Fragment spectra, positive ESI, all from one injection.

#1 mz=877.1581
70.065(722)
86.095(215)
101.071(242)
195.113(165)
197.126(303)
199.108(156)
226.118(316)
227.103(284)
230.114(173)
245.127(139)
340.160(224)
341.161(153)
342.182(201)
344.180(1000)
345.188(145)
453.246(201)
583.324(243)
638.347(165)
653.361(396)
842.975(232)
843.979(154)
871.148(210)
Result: Small ions: 101.071 C4H9N2O+, 70.065 C4H8N+. Often a marker: 70.065 (proline immonium); isomers are possible. tR 11.2 min.

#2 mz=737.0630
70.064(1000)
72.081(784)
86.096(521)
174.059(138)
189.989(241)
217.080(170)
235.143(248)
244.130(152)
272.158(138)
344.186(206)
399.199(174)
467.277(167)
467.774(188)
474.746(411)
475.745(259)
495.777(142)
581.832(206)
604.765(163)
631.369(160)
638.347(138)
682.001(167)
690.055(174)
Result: Small ions: 86.096 C5H12N+, 72.081 C4H10N+, 70.064 C4H8N+. Often a marker: 86.096 (leucine or isoleucine immonium), 70.064 (proline immonium); isomers are possible. tR 11.4 min.

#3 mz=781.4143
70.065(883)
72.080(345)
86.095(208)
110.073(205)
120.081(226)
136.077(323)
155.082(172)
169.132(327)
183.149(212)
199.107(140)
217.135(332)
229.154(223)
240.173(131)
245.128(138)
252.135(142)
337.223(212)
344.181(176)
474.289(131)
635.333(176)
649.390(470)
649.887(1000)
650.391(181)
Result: Small ions: 120.081 C8H10N+, 72.080 C4H10N+, 70.065 C4H8N+. Often a marker: 120.081 (phenylalanine immonium), 70.065 (proline immonium); isomers are possible. tR 11.3 min.

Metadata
Species: Pseudomonas aeruginosa
MS platform: timsTOF Pro
Extract: methanol
Medium: LB medium
Time: grown to OD600 about 2
Material: bacterial cell pellet
Strain: isolate MHH17767
Method: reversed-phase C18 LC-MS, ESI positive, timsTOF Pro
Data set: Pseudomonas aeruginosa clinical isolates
Keywords: Pseudomonas aeruginosa
Accession: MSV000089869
